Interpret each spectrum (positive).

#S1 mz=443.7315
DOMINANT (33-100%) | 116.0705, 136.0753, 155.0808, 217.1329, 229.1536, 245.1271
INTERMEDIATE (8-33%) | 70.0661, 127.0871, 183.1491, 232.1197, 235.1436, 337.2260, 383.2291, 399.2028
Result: Fragments with one fitting formula: 127.0871 C6H11N2O+, 116.0705 C5H10NO2+. No confident formula. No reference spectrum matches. Elutes at 3.8 min.

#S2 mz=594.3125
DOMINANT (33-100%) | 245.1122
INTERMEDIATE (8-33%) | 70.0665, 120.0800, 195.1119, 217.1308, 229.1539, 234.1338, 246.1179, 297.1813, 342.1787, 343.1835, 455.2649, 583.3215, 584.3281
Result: Fragments with one fitting formula: 120.0800 C8H10N+. No confident formula. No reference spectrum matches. Elutes at 3.8 min.

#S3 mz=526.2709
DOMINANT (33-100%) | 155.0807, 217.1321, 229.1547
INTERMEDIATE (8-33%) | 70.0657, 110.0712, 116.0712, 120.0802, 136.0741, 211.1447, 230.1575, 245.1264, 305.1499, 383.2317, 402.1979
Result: Fragments with one fitting formula: 120.0802 C8H10N+, 116.0712 C5H10NO2+, 70.0657 C4H8N+. No confident formula. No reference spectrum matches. Elutes at 3.9 min.

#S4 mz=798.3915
DOMINANT (33-100%) | 233.1283 [C13H17N2O2+], 261.1222 [C14H17N2O3+], 376.1859 [C19H26N3O5+]
INTERMEDIATE (8-33%) | 262.1274, 279.1333 [C14H19N2O4+], 303.1700 [C17H23N2O3+], 359.1964 [C20H27N2O4+], 377.1907, 484.2428 [C26H34N3O6+], 678.3526
MINOR (0-8%) | 162.0915 [C10H12NO+], 387.1915 [C21H27N2O5+], 400.2215 [C22H30N3O4+], 563.2859
Result: C40H56N5O12+; most likely C40H55N5O12 as [M+H]+. No structure assigned. (p = 0.85). Elutes at 4.0 min.
Possible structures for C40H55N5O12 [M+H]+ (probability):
CC(C)CC(NC(=O)C(Cc1ccccc1)NCC(=O)C(O)C(O)C(O)CO)C(=O)N1CCCC1C(=O)NC(Cc1ccc(O)cc1)C(=O)N1CCCC1C(=O)O (in silico), p=11%
other, p=89%

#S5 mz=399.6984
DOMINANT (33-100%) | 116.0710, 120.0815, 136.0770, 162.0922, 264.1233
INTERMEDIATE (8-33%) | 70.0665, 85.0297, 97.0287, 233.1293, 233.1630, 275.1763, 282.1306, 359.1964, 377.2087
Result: Fragments with one fitting formula: 120.0815 C8H10N+, 116.0710 C5H10NO2+, 97.0287 C5H5O2+. No confident formula. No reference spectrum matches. Elutes at 4.0 min.

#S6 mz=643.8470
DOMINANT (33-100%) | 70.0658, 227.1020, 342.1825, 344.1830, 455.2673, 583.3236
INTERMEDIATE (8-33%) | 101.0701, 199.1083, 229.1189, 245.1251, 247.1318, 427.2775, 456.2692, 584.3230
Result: Fragments with one fitting formula: 101.0701 C4H9N2O+, 70.0658 C4H8N+. No confident formula. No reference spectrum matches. Elutes at 4.1 min.

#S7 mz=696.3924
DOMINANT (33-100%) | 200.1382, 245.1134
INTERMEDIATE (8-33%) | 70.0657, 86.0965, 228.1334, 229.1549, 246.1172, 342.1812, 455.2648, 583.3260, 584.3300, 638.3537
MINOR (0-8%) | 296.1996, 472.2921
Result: Fragments with one fitting formula: 86.0965 C5H12N+, 70.0657 C4H8N+. No confident formula. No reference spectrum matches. Elutes at 4.1 min.

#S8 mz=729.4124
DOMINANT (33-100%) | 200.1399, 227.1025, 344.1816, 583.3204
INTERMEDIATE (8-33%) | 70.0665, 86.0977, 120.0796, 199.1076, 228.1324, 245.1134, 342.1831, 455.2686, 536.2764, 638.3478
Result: Losses from the precursor: C3H9NO2 to 638.3478. No confident formula. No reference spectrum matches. Elutes at 4.2 min.

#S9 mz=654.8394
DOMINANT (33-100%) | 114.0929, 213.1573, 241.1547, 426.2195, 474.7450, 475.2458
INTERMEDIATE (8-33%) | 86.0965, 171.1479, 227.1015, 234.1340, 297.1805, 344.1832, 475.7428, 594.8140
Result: Fragments with one fitting formula: 86.0965 C5H12N+. No confident formula. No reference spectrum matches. Elutes at 4.2 min.

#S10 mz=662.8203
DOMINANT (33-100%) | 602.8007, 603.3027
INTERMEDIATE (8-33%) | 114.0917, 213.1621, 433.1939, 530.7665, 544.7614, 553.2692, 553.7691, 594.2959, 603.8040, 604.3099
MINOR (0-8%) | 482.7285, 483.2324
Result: Losses from the precursor: C2H4O2 to 602.8007. Fragments with one fitting formula: 114.0917 C6H12NO+. No confident formula. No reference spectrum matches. Elutes at 4.3 min.

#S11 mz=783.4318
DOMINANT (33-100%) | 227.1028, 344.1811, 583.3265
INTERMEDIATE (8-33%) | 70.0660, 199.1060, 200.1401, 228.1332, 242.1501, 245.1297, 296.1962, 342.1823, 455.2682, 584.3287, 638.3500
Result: No confident formula. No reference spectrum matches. Elutes at 4.4 min.

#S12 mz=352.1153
DOMINANT (33-100%) | 334.1062 [C18H17NNaO4+ (H2O lost)], 352.1149 [precursor]
INTERMEDIATE (8-33%) | 312.1253, 335.1075
MINOR (0-8%) | 98.9779, 101.0620, 148.9991, 196.8577, 222.0385 [C10H8NO5+], 244.8783, 270.9831, 309.8473, 313.1262, 324.0830 [C16H15NNaO5+ (C2H4 lost)]
Result: Tentative composition C18H19NNaO5+. (p = 0.55). Elutes at 4.4 min.
Possible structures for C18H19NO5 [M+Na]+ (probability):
4,5-dimethoxy-2-(3-phenylpropanoylamino)benzoic acid, COc1cc(NC(=O)CCc2ccccc2)c(C(=O)O)cc1OC, p=14%
other, p=86%

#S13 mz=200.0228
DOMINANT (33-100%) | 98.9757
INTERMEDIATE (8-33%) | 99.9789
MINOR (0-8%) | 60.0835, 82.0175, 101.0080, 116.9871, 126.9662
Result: Reads as inorganic or metal-containing ion. (p = 0.80). Elutes at 4.4 min.

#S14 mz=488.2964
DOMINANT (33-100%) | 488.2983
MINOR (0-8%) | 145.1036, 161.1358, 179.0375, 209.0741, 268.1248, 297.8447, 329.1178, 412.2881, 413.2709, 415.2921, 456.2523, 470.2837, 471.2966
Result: The ion is C26H43NNaO6+. This scan alone may not settle the call. Elutes at 4.6 min.

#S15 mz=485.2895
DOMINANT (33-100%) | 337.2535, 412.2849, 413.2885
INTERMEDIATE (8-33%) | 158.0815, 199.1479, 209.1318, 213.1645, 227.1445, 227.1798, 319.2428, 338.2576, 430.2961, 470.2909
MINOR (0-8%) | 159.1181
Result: Fragments with one fitting formula: 158.0815 C7H12NO3+. No confident formula. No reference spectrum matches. Elutes at 4.6 min.

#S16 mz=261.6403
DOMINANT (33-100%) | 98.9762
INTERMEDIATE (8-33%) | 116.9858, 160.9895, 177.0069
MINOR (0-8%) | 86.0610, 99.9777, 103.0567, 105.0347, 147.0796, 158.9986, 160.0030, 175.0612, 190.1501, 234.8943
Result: Reads as inorganic or metal-containing ion. (p = 0.80). Elutes at 4.6 min.

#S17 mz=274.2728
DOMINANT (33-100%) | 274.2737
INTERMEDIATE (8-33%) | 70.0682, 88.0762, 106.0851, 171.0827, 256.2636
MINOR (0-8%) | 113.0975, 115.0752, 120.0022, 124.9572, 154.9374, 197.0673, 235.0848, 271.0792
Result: The ion is C16H36NO2+. Elutes at 4.8 min.

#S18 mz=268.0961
DOMINANT (33-100%) | 184.1118 [C13H14N+ (C3O3 lost)], 212.1075 [C14H14NO+ (C2O2 lost)], 268.0955 [precursor]
INTERMEDIATE (8-33%) | 136.0608, 185.1183
MINOR (0-8%) | 106.9681, 123.1161, 139.0530 [C11H7+], 141.0887, 148.1107, 157.0885, 177.0208, 197.0960 [C14H13O+ (C2HNO2 lost)], 213.1097
Result: Tentative composition C16H14NO3+. This scan alone may not settle the call. (p = 0.88). Elutes at 5.0 min.
Possible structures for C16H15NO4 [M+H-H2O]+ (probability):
Coumarin 343, O=C(O)c1cc2cc3c4c(c2oc1=O)CCCN4CCC3, p=30%
other, p=70%

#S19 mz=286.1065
DOMINANT (33-100%) | 268.0960 [C16H14NO3+ (H2O lost)]
INTERMEDIATE (8-33%) | 212.1064 [C14H14NO+ (C2H2O3 lost)], 269.0993
MINOR (0-8%) | 184.1118 [C13H14N+]
Result: Likely Coumarin 343, O=C(O)c1cc2cc3c4c(c2oc1=O)CCCN4CCC3 (C16H15NO4, [M+H]+). (p = 0.82). Elutes at 5.0 min.
Possible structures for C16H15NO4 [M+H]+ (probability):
Coumarin 343, O=C(O)c1cc2cc3c4c(c2oc1=O)CCCN4CCC3, p=82%
other, p=18%

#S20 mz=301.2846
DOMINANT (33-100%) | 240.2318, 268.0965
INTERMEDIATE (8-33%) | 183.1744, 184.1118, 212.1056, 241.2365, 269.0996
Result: [M+H]+ of C17H36N2O2; a weak lead is lauramidopropyl dimethylamine oxide, CCCCCCCCCCCC(=O)NCCC[N+](C)(C)[O-] or something close to it. Some main peaks are unassigned, so the spectrum may be mixed. Elutes at 5.1 min.

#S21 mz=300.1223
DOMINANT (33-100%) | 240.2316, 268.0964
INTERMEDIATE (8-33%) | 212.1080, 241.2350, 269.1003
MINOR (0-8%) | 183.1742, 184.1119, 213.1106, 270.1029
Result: C17H18NO4+; most likely C17H17NO4 as [M+H]+. No structure assigned. Elutes at 5.1 min.

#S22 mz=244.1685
DOMINANT (33-100%) | 159.0680 [C10H9NO+•], 244.1693 [precursor]
INTERMEDIATE (8-33%) | 172.0753 [C11H10NO+ (C5H12 lost)]
MINOR (0-8%) | 160.0735, 173.0817
Result: C16H22NO+; most likely C16H21NO as [M+H]+. No structure assigned. This scan alone may not settle the call. (p = 0.80). Elutes at 5.2 min.
Possible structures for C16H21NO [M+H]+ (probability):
HHQ, CCCCCCCc1cc(=O)c2ccccc2[nH]1, p=18%
2-(5-methylhexyl)-1H-quinolin-4-one, CC(C)CCCCc1cc(=O)c2ccccc2[nH]1, p=16%
other, p=66%

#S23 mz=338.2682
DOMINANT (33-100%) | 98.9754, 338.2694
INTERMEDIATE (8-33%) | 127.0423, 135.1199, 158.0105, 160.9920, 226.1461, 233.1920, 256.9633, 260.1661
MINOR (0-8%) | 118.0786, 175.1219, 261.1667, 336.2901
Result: Tentative composition C20H36NO3+. Elutes at 5.3 min.

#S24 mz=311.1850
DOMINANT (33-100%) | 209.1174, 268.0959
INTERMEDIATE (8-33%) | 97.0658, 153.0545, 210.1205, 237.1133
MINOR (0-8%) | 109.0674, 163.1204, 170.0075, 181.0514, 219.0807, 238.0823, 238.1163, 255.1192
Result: Tentative composition C17H27O5+. This scan alone may not settle the call. Some main peaks are unassigned, so the spectrum may be mixed. Elutes at 5.4 min.

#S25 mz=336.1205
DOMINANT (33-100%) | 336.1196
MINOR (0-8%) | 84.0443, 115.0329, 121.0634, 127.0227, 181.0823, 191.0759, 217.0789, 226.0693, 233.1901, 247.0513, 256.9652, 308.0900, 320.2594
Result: Tentative composition C18H19NNaO4+. This scan alone may not settle the call. Elutes at 5.4 min.

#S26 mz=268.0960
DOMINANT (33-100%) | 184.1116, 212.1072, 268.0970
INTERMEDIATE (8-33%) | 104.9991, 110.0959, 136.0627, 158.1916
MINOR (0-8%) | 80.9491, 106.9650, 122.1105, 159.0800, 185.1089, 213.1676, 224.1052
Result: The ion is C16H14NO3+. Elutes at 5.5 min.

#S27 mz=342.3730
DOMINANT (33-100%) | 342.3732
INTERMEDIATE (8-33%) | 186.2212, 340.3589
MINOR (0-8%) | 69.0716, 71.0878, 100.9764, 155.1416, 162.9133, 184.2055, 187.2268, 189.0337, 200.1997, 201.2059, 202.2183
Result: Tentative composition C22H48NO+. Elutes at 5.7 min.

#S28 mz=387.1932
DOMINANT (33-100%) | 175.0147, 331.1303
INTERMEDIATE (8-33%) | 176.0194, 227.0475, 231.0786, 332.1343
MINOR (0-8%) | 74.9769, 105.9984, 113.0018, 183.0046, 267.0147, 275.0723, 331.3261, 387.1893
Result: Tentative composition C21H27N2O5+. This scan alone may not settle the call. Elutes at 5.7 min.

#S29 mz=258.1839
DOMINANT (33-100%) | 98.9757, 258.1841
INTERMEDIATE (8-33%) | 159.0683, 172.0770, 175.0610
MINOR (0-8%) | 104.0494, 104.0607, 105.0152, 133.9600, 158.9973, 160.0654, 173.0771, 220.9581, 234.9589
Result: C17H24NO+; most likely C17H23NO as [M+H]+. No structure assigned. Elutes at 5.8 min.

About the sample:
Acquired on: impact
Run type: medium control
Medium: LB
Setting: static 24-well plate, 37 C
Time: 72 h
Study: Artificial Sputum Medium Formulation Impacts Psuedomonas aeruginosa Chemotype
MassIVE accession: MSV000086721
